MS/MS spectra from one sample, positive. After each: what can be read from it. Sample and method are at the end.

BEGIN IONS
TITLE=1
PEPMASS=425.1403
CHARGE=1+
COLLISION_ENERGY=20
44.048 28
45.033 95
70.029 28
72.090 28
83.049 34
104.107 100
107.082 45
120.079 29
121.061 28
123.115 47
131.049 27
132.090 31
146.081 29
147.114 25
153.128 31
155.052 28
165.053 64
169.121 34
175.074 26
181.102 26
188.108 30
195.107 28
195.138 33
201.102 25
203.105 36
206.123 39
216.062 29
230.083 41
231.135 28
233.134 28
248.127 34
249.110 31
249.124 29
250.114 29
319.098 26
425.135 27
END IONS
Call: Neutral losses: C6H8O6 to 249.110. Low-mass fragments fit 169.121 C10H17O2+, 123.115 C9H15+, 104.107 C5H14NO+, 45.033 C2H5O+. No formula scored well. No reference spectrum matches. It comes off at 8.2 min.

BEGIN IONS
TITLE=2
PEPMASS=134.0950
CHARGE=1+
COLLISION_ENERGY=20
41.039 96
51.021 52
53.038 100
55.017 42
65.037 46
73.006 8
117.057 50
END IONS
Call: Ion formula C9H12N+; adduct and structure open. Possibly formed in the source. It comes off at 8.2 min.

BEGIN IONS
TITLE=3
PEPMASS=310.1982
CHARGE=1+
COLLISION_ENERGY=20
41.038 4 C3H5+
43.055 7
55.054 8 C4H7+
57.033 6 C3H5O+
59.072 5
60.080 60 C3H10N+
61.028 4 C2H5O2+
67.054 10 C5H7+
81.070 4
85.028 100 C4H5O2+
103.040 5
111.044 5 C6H7O2+
117.068 5
121.062 4
121.100 27 C9H13+
128.064 5
129.076 5
144.100 9
149.095 19 C10H13O+
150.089 6
157.047 7
167.105 51 C10H15O2+
168.107 13
179.068 4 C10H11O3+
189.038 5
197.079 11 C10H13O4+
216.122 6 C10H18NO4+ loss of C7H10
231.061 8
234.081 5
251.125 58 C14H19O4+ loss of C3H9N
251.162 4 C15H23O3+ loss of C2H5NO
252.130 8
253.143 4
265.140 4
291.173 5
310.198 67 precursor
END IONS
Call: Ion C17H28NO4+, likely [M+H]+ of C17H27NO4; structure open. Likely class: Fatty Acyls. Estimated probability 0.78. It comes off at 8.2 min.

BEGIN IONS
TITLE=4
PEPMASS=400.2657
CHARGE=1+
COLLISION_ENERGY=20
43.018 14 C2H3O+
55.054 5 C4H7+
60.080 11 C3H10N+
69.070 3 C5H9+
85.027 5 C4H5O2+
93.067 3
95.010 2
105.068 3
107.086 2
114.064 2
114.098 2
117.069 2 C9H9+
119.085 4 C9H11+
121.101 8 C9H13+
123.079 3
125.069 2
129.069 2 C10H9+
133.062 2
133.100 4 C10H13+
137.095 3 C9H13O+
144.098 2
157.063 2
161.130 20
162.097 2
162.135 2
179.142 4 C12H19O+
180.147 2
197.154 7
198.156 4
223.093 2
223.127 2
225.108 3
317.139 2
326.690 2
383.155 2
400.266 100 precursor
END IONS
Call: Best ion formula, uncertain: C21H38NO6+. Estimated probability 0.66. It comes off at 8.2 min.

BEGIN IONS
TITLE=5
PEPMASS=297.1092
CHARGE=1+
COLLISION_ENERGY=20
41.038 17 C3H5+
42.033 19
43.018 31 C2H3O+
43.054 20 C3H7+
44.996 12
53.038 17 C4H5+
55.053 22 C4H7+
55.059 15
56.049 34
57.034 44 C3H5O+
60.080 48
61.041 10
67.055 13 C5H7+
68.997 24 C3HO2+
69.033 16 C4H5O+
71.048 18 C4H7O+
76.041 10
81.070 14 C6H9+
84.044 11
85.028 100 C4H5O2+
103.053 17 C8H7+
109.100 30
121.063 18
122.031 15
123.043 72 C7H7O2+
124.046 13
137.095 22
140.045 13 C7H8O3+•
144.056 10
149.059 64 C9H9O2+
150.061 42
159.080 11 C11H11O+
161.060 21
168.045 21
239.124 35
297.107 16 precursor
END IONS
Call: Best ion formula, uncertain: C18H17O4+. Estimated probability 0.82. It comes off at 8.2 min.

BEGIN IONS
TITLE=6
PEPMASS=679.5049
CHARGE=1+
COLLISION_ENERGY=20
70.064 1 C4H8N+
100.111 2 C6H14N+
127.086 2 C6H11N2O+
139.086 3 C7H11N2O+
161.130 1
177.161 1
182.152 5 C11H20NO+
183.159 1
192.136 1
209.163 17 C12H21N2O+
210.147 29 C12H20NO2+
211.149 3
214.002 1
226.186 3
228.158 3 C12H22NO3+
309.251 3 C18H33N2O2+
326.277 9 C18H36N3O2+
327.288 2 C20H39O3+
336.227 6 C20H32O4+•
337.210 5
337.228 2
343.303 2 C18H39N4O2+
435.331 4 C24H43N4O3+
436.309 1 C19H42N5O6+
436.330 1
452.357 5
453.344 3
454.338 1
455.346 1 C25H47N2O5+
534.431 2
552.445 5 C30H58N5O4+
553.452 1
562.384 2
661.495 5 C36H65N6O5+ loss of H2O
662.496 1
679.505 100 precursor
END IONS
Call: [M+H]+ of C36H66N6O6; a weak lead is O=C1CCCCC(=O)NCCCCCCNC(=O)CCCCC(=O)NCCCCCCNC(=O)CCCCC(=O)NCCCCCCN1 or something close to it. Likely class: Lactams. Estimated probability 0.51. It comes off at 8.2 min.
Possible structures for C36H66N6O6 [M+H]+ (probability): O=C1CCCCC(=O)NCCCCCCNC(=O)CCCCC(=O)NCCCCCCNC(=O)CCCCC(=O)NCCCCCCN1: 35% | something else: 65%

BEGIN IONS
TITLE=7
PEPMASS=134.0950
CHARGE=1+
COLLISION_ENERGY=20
45.032 24
53.039 100 C4H5+ loss of C5H7N
55.054 13 C4H7+ loss of C5H5N
56.050 15 C3H6N+ loss of C6H6
91.063 29
107.111 6
116.052 45
END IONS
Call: Best ion formula, uncertain: C9H12N+. Possibly formed in the source. Estimated probability 0.76. It comes off at 8.2 min.

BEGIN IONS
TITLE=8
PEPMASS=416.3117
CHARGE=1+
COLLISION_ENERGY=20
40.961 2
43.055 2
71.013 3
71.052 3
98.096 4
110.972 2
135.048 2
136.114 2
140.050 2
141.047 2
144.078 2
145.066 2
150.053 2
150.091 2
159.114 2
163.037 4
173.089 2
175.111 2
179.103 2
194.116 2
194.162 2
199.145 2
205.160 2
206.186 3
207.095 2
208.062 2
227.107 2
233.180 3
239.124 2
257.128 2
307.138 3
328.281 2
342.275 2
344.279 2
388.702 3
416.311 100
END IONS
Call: Best ion formula, uncertain: C26H42NO3+. It comes off at 8.2 min.

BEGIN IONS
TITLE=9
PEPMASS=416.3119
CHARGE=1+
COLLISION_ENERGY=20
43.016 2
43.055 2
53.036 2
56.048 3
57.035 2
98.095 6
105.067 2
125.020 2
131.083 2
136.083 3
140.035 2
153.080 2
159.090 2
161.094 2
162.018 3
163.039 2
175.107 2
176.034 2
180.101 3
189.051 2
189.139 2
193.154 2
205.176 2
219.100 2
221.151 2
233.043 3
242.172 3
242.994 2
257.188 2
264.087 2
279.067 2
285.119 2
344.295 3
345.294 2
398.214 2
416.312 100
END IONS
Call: Best ion formula, uncertain: C26H42NO3+. It comes off at 8.2 min.

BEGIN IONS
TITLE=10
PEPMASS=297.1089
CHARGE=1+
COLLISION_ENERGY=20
41.038 10 C3H5+
43.018 29 C2H3O+
43.054 14 C3H7+
44.980 11
53.038 9 C4H5+
55.017 17 C3H3O+
56.057 8
59.072 11
60.080 41
65.040 11
67.053 38 C5H7+
68.997 31 C3HO2+
76.038 9
81.070 9
85.028 92 C4H5O2+
86.031 15
91.055 8
93.070 9 C7H9+
107.049 20 C7H7O+
115.053 34 C9H7+
121.065 12
121.075 9
123.042 85 C7H7O2+
128.944 13
131.050 9
132.012 20
141.068 13
149.058 100 C9H9O2+
168.048 23
169.048 9 C8H9O4+
187.074 16 C12H11O2+
197.094 8 C14H13O+
215.143 12
233.116 9
239.127 12
297.110 16 precursor
END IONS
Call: Best ion formula, uncertain: C18H17O4+. Estimated probability 0.77. It comes off at 8.2 min.

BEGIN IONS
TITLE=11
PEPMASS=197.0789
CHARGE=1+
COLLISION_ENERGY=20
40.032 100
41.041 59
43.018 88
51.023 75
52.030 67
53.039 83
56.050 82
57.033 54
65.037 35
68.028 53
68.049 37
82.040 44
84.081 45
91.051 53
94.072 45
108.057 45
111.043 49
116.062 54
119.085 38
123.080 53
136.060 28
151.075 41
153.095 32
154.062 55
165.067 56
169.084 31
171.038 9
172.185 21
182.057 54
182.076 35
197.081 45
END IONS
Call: Neutral losses: CH2O2 to 151.075, C2H2O3 to 123.080, C5H8O4 to 65.037, C6H10O4 to 51.023. Low-mass fragments fit 119.085 C9H11+, 111.043 C6H7O2+, 82.040 C3H4N3+, 68.049 C4H6N+, 57.033 C3H5O+, 53.039 C4H5+, 43.018 C2H3O+. No formula scored well. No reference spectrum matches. It comes off at 8.2 min.

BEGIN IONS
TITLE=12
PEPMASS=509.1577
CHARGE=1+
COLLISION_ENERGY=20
45.034 12 C2H5O+
55.017 4 C3H3O+
69.070 7 C5H9+
75.045 4
100.074 4
107.048 7 C7H7O+
112.077 4
123.043 33 C7H7O2+
124.047 4
131.086 5
133.065 5 C9H9O+
141.018 7
147.078 10
149.059 25 C9H9O2+
153.070 4
166.124 4
181.063 4
211.167 5 C13H23O2+
212.111 4
224.010 5
233.113 4 C12H18NaO3+
246.096 6
267.210 7
297.111 40
298.110 11
309.102 4
314.171 6
315.120 31 C18H19O5+
315.142 5 C15H23O7+
316.125 11
332.184 4
333.128 100 C16H22NaO6+
334.130 29
352.737 5
377.139 5 C14H26NaO10+
509.165 8 precursor
END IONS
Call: Best ion formula, uncertain: C22H30NaO12+. Estimated probability 0.70. It comes off at 8.2 min.

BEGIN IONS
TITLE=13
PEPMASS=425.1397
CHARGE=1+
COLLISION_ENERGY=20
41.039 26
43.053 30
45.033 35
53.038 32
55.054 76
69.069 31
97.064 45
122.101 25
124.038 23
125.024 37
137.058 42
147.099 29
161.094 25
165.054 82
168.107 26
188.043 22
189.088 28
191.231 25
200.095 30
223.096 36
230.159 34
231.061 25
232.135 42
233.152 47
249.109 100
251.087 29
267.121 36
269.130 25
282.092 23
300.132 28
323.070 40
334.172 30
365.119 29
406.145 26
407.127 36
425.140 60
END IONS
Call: Neutral losses: C6H8O6 to 249.109. Low-mass fragments fit 97.064 C6H9O+, 69.069 C5H9+, 55.054 C4H7+, 53.038 C4H5+, 45.033 C2H5O+. No formula scored well. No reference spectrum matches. It comes off at 8.2 min.

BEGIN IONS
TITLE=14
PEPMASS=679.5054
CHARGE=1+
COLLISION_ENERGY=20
100.111 2 C6H14N+
128.067 1
182.154 2
183.146 1
209.163 25 C12H21N2O+
210.147 26 C12H20NO2+
210.163 4
211.149 3
226.188 6
227.175 3
227.197 1
228.158 6 C12H22NO3+
229.163 1
309.251 5 C18H33N2O2+
310.258 1 C16H32N5O+
326.276 10
327.281 3
335.238 2 C13H31N6O4+
336.226 9 C18H30N3O3+
344.306 1
434.341 2
435.328 2 C24H43N4O3+
436.314 4 C24H42N3O4+
436.334 1
452.357 4 C24H46N5O3+
453.338 2
453.362 2
454.323 1
454.346 2
528.294 1
552.445 4 C30H58N5O4+
553.450 2
636.771 1
661.496 7 C36H65N6O5+ loss of H2O
662.500 2
679.505 100 precursor
END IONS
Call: [M+H]+ of C36H66N6O6; a weak lead is O=C1CCCCC(=O)NCCCCCCNC(=O)CCCCC(=O)NCCCCCCNC(=O)CCCCC(=O)NCCCCCCN1 or something close to it. Likely class: Lactams. Estimated probability 0.51. It comes off at 8.2 min.
Possible structures for C36H66N6O6 [M+H]+ (probability): O=C1CCCCC(=O)NCCCCCCNC(=O)CCCCC(=O)NCCCCCCNC(=O)CCCCC(=O)NCCCCCCN1: 35% | something else: 65%

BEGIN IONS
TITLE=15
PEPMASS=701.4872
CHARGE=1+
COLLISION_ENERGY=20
123.039 1
144.957 1
175.097 1 C9H11N4+
185.134 1
197.080 2
197.187 1
199.018 1
228.105 1 C6H15N5NaO3+
240.182 1
253.133 1 C16H17N2O+
258.104 1 C8H17N3NaO5+
279.100 1
294.136 1 C7H21N5NaO6+
297.111 1 C19H13N4+
306.064 1
316.127 1 C16H18N3O4+
317.137 1 C19H17N4O+
328.152 1
356.119 1
367.218 1 C17H32N2NaO5+
371.113 1
419.286 1 C24H39N2O4+
425.161 1
438.145 1
453.295 1 C27H42NaO4+
505.234 1
506.235 1
523.237 1
525.242 1
543.788 1
581.281 1
634.347 1
659.241 1
698.574 1
699.723 2
701.486 100 precursor
END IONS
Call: [M+Na]+ of C36H66N6O6; a weak lead is O=C1CCCCC(=O)NCCCCCCNC(=O)CCCCC(=O)NCCCCCCNC(=O)CCCCC(=O)NCCCCCCN1 or something close to it. Likely class: Lactams. Another ion of the same compound would help confirm this. Estimated probability 0.50. It comes off at 8.2 min.

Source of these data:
Source: Homo sapiens
Acquired on: Bruker TIMS tof MS
Preparation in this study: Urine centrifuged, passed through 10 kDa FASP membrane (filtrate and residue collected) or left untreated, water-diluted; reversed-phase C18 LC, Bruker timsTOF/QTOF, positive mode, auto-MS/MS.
Material: urine
Extract: FASP residue (concentrate)
This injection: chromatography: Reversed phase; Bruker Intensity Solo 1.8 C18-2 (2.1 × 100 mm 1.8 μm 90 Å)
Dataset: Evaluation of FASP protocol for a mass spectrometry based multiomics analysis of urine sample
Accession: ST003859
